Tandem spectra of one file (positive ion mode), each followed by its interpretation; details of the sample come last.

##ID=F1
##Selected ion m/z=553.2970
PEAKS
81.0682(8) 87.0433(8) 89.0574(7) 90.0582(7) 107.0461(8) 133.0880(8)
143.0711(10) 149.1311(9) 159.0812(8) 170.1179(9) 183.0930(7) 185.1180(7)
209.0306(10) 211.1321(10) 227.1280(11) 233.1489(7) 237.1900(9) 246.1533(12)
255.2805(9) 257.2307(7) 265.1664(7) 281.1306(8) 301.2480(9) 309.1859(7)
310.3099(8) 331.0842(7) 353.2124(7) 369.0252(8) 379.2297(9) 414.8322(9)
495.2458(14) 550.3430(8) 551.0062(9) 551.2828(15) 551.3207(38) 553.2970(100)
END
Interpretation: Low-mass fragments fit 149.1311 C11H17+, 87.0433 C4H7O2+. Elutes at 349 s.

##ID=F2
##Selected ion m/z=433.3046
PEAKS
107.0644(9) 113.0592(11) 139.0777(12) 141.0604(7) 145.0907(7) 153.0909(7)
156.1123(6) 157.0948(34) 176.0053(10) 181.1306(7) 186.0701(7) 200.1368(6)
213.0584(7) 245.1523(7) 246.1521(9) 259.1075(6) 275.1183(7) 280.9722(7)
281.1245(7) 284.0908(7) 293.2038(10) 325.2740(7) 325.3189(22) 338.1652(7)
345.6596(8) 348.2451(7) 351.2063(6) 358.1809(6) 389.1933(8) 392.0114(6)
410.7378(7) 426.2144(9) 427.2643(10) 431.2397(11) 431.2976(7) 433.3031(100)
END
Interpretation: Best ion formula, uncertain: C25H41N2O4+. A better scan would help confirm this. Elutes at 338 s.

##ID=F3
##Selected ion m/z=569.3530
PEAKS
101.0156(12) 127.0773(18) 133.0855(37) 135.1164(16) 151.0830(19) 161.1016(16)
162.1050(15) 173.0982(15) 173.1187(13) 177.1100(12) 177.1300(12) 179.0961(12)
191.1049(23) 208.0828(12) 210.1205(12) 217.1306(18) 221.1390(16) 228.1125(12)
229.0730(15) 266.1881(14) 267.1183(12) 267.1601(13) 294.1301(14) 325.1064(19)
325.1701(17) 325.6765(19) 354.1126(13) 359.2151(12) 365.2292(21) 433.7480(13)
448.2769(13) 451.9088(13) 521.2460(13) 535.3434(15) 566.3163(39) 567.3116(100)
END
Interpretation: Low-mass fragments fit 135.1164 C10H15+. Elutes at 246 s.

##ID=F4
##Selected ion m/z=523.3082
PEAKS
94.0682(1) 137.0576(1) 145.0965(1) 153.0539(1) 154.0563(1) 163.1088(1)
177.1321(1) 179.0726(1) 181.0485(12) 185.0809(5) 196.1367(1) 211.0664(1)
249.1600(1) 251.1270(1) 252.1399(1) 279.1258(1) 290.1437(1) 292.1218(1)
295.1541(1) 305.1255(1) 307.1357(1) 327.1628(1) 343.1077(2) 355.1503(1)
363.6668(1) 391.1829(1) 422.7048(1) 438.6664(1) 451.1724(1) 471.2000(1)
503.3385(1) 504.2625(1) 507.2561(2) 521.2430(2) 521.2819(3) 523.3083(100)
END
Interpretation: Low-mass fragments fit 153.0539 C8H9O3+, 145.0965 C6H13N2O2+. Elutes at 185 s.

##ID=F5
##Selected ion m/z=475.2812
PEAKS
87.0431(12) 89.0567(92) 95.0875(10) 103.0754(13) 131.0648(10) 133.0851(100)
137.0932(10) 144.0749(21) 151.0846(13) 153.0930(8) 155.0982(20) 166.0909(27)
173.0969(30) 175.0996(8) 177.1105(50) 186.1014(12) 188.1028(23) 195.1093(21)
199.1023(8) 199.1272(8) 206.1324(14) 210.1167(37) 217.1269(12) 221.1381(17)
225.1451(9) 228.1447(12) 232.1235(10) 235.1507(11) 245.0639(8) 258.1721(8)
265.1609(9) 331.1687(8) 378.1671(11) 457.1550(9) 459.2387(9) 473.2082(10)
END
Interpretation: Low-mass fragments fit 103.0754 C5H11O2+, 87.0431 C4H7O2+. Elutes at 207 s.

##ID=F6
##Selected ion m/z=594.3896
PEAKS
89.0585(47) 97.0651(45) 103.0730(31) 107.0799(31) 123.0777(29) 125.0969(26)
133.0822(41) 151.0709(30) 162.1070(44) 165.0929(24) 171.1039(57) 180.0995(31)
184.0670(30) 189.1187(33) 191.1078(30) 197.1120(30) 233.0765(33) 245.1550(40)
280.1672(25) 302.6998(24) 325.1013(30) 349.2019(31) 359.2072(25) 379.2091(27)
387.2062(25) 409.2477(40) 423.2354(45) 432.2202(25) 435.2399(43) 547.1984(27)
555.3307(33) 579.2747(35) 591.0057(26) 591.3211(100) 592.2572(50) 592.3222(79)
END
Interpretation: Low-mass fragments fit 89.0585 C4H9O2+. Often a marker: 89.0585 (polyethylene glycol unit); isomers are possible. Elutes at 267 s.

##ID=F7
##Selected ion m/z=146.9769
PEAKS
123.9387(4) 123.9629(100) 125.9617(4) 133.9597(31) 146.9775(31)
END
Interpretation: Likely inorganic or metal-containing ion. (p = 0.80). Elutes at 538 s.
